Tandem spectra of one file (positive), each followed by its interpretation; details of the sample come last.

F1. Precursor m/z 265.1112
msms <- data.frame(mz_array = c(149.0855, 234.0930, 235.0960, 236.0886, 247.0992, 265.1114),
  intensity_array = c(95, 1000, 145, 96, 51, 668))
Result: Best ion formula, uncertain: C12H17N4OS+. RT = 2.7 min.
Fragment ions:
  265.1114 = C12H17N4OS+ precursor
  234.0930 = C11H14N4S+•
  149.0855 = C4H13N4S+

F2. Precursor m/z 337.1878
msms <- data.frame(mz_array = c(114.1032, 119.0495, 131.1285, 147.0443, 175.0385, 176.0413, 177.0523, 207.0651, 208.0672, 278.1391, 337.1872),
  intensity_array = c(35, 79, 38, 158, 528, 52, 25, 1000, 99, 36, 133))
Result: [M+H]+ of C16H24N4O4; best candidate, uncertain: Sinapoylagmatine, COc1cc(C=CC(=O)NCCCCN=C(N)N)cc(OC)c1O. RT = 3.3 min.
Fragment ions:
  337.1872 = C16H25N4O4+ precursor
  207.0651 = C11H11O4+
  175.0385 = C10H7O3+
  147.0443 = C9H7O2+
  119.0495 = C8H7O+
Candidates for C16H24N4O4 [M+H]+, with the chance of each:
  Sinapoylagmatine, COc1cc(C=CC(=O)NCCCCN=C(N)N)cc(OC)c1O: 0.66
  something else: 0.34

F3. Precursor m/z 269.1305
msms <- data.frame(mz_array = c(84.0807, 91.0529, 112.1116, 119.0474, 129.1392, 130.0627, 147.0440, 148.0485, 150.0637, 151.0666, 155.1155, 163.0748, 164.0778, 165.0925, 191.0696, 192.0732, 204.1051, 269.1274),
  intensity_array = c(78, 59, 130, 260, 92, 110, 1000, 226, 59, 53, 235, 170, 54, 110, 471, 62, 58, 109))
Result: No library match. Formula: undetermined. Fragments with one fitting formula: 112.1116 C7H14N+, 84.0807 C5H10N+. RT = 3.5 min

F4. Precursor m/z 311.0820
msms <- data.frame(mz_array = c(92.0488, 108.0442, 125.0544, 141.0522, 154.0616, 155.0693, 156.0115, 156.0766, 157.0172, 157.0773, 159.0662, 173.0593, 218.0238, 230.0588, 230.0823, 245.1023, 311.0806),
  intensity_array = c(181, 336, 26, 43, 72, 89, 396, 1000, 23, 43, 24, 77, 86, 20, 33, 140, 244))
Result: [M+H]+ of C12H14N4O4S, probably Sulfadimethoxine, COc1cc(NS(=O)(=O)c2ccc(N)cc2)nc(OC)n1. Likely class: Benzene and substituted derivatives. RT = 4.3 min.
Fragment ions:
  311.0806 = C12H15N4O4S+ precursor
  245.1023 = C12H13N4O2+ (loss of H2O2S)
  156.0766 = C6H10N3O2+ from *Nc1cc(OC)nc(OC)n1
  156.0115 = C6H6NO2S+ from *S(=O)(=O)c1ccc(N)cc1
  155.0693 = C8H11O3+
  154.0616 = C6H8N3O2+ from *Nc1cc(OC)nc(OC)n1
  108.0442 = C6H6NO+
  92.0488 = C6H6N+ from *c1ccc(N)cc1
Candidates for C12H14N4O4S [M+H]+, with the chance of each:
  Sulfadimethoxine, COc1cc(NS(=O)(=O)c2ccc(N)cc2)nc(OC)n1: 0.79
  sulphamoprine, COc1cc(OC)nc(NS(=O)(=O)c2ccc(N)cc2)n1: 0.09
  Sulfadoxine, COc1ncnc(NS(=O)(=O)c2ccc(N)cc2)c1OC: 0.05
  something else: 0.07

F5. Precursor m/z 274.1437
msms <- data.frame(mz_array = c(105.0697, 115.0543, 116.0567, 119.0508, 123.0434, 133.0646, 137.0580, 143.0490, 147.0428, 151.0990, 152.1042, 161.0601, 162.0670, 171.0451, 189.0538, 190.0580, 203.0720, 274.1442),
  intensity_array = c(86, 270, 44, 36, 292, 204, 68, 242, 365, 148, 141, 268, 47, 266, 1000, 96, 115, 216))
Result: [M+H]+ of C16H19NO3; best candidate, uncertain: O=C(C=CC=Cc1ccc(O)c(O)c1)N1CCCCC1. RT = 4.8 min.
Fragment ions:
  274.1442 = C16H20NO3+ precursor
  189.0538 = C11H9O3+ (loss of C5H11N)
  161.0601 = C10H9O2+
  151.0990 = C9H13NO+•
  147.0428 = C9H7O2+
  143.0490 = C10H7O+
  133.0646 = C9H9O+
  123.0434 = C7H7O2+
  115.0543 = C9H7+
  105.0697 = C8H9+
Candidates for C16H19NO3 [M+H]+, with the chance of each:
  O=C(C=CC=Cc1ccc(O)c(O)c1)N1CCCCC1: 0.65
  O=C(C=CC=Cc1cccc(O)c1O)N1CCCCC1 (in silico): 0.03
  something else: 0.32

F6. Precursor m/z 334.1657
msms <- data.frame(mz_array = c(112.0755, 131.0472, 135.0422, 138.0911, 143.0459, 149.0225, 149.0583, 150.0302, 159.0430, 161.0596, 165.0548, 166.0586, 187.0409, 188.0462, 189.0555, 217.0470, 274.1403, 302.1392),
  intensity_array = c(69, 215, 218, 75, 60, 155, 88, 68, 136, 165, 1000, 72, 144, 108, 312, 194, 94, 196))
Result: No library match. Formula: undetermined. Losses from the precursor: CH4O to 302.1392. Fragments with one fitting formula: 138.0911 C8H12NO+, 112.0755 C6H10NO+. RT = 4.9 min

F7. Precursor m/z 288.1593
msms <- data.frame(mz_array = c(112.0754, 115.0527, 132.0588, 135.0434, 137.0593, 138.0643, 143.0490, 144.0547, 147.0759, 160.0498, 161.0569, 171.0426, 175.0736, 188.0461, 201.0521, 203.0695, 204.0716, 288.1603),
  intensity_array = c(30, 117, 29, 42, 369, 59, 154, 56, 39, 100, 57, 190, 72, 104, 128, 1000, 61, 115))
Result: Best ion formula, uncertain: C17H22NO3+. This ion alone may not settle the call. RT = 5.4 min.
Fragment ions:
  288.1603 = C17H22NO3+ precursor
  203.0695 = C12H11O3+ (loss of C5H11N)
  188.0461 = C11H8O3+•
  143.0490 = C10H7O+
  137.0593 = C8H9O2+
  135.0434 = C8H7O2+

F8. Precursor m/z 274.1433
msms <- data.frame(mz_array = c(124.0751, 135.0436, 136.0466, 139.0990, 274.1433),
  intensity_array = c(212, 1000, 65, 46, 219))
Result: [M+H]+ of C16H19NO3, probably Piperamide-C5:1, O=C(C=CCCc1ccc2c(c1)OCO2)N1CCCC1. Likely class: Benzodioxoles. RT = 5.5 min.
Fragment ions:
  274.1433 = C16H20NO3+ precursor
  135.0436 = C8H7O2+ methylenedioxybenzyl or methoxybenzoyl
  124.0751 = C7H10NO+ from *C=CC(=O)N1CCCC1
Candidates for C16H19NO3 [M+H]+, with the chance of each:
  Piperamide-C5:1, O=C(C=CCCc1ccc2c(c1)OCO2)N1CCCC1: 0.71
  something else: 0.29

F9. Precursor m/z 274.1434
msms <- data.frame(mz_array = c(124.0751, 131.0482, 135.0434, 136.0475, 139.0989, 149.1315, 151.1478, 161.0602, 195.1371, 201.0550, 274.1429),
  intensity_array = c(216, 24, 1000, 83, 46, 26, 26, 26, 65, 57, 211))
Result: [M+H]+ of C16H19NO3, probably Piperamide-C5:1, O=C(C=CCCc1ccc2c(c1)OCO2)N1CCCC1. Likely class: Benzodioxoles. RT = 5.5 min.
Fragment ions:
  274.1429 = C16H20NO3+ precursor
  201.0550 = C12H9O3+ (loss of C4H11N)
  135.0434 = C8H7O2+ methylenedioxybenzyl or methoxybenzoyl
  124.0751 = C7H10NO+ from *C=CC(=O)N1CCCC1
Candidates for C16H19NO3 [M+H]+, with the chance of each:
  Piperamide-C5:1, O=C(C=CCCc1ccc2c(c1)OCO2)N1CCCC1: 0.70
  something else: 0.30

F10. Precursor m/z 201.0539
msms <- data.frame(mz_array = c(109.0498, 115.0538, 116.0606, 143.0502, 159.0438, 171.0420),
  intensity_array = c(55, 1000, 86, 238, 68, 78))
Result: Best ion formula, uncertain: C12H9O3+. The call may need more than this one scan. RT = 5.6 min.
Fragment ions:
  159.0438 = C10H7O2+ (loss of C2H2O)
  115.0538 = C9H7+ (loss of C3H2O3)
Candidates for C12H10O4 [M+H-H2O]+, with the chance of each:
  Piperic Acid, O=C(O)C=CC=Cc1ccc2c(c1)OCO2: 0.30
  something else: 0.70

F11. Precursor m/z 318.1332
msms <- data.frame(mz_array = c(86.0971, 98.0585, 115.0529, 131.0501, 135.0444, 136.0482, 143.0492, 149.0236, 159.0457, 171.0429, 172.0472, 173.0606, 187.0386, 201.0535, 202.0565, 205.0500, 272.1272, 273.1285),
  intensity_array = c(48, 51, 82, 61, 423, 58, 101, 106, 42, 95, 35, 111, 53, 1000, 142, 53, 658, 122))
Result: [M+H]+ of C17H19NO5, probably CC(C)C(NC(=O)C=CC=Cc1ccc2c(c1)OCO2)C(=O)O. RT = 5.7 min.
Fragment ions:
  272.1272 = C16H18NO3+ (loss of CH2O2)
  205.0500 = C11H9O4+
  201.0535 = C12H9O3+ from *C(=O)C=CC=Cc1ccc2c(c1)OCO2
  187.0386 = C11H7O3+
  171.0429 = C11H7O2+
  149.0236 = C8H5O3+
  143.0492 = C10H7O+
  135.0444 = C8H7O2+
  115.0529 = C9H7+
  86.0971 = C5H12N+
Candidates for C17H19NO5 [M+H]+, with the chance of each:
  CC(C)C(NC(=O)C=CC=Cc1ccc2c(c1)OCO2)C(=O)O: 0.73
  something else: 0.27

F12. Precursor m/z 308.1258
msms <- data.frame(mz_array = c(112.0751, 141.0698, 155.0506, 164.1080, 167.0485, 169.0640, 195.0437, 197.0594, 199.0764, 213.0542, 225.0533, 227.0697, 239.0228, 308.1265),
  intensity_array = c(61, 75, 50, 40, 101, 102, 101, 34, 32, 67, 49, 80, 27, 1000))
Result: Best ion formula, uncertain: C17H19NNaO3+. RT = 6.1 min.
Fragment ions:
  308.1265 = C17H19NNaO3+ precursor
  227.0697 = C14H11O3+ (loss of C3H8NNa)
  225.0533 = C14H9O3+ (loss of C3H10NNa)
  213.0542 = C13H9O3+ (loss of C4H10NNa)
  197.0594 = C13H9O2+
  195.0437 = C13H7O2+
  169.0640 = C12H9O+
  167.0485 = C12H7O+
  141.0698 = C11H9+
  112.0751 = C6H10NO+

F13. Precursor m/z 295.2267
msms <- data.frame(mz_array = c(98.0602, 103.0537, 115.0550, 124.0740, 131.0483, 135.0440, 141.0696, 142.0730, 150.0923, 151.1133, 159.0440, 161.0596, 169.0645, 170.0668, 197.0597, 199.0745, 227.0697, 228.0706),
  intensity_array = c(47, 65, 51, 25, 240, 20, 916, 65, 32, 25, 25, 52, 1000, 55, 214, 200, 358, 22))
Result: The ion is C18H31O3+. A better scan would help confirm this. Some main peaks are unassigned, so the spectrum may be mixed. RT = 6.1 min

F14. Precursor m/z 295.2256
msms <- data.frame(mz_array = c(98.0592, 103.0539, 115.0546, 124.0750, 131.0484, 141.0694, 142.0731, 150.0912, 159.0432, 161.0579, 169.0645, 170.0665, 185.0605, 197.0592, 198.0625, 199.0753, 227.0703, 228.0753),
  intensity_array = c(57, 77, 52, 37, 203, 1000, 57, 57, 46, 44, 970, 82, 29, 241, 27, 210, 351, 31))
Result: Best ion formula, uncertain: C18H31O3+. A better scan would help confirm this. Some main peaks are unassigned, so the spectrum may be mixed. RT = 6.2 min

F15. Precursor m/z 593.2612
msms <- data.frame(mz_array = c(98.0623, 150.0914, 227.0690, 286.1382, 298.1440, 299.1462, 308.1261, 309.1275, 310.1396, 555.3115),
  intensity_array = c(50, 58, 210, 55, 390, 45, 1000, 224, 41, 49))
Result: Best ion formula, uncertain: C34H38N2NaO6+. A better scan would help confirm this. RT = 6.2 min.
Fragment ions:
  310.1396 = C17H21NNaO3+
  298.1440 = C18H20NO3+
  227.0690 = C14H11O3+
  150.0914 = C9H12NO+

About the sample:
Source given for the study: food metagenome
Mass spectrometer: maXis
Preparation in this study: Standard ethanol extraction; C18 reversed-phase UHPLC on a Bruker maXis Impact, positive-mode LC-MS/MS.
Sample: material: steak crostini bread; method: C18 RP-UHPLC, positive mode, maXis Impact; extract: ethanol
Data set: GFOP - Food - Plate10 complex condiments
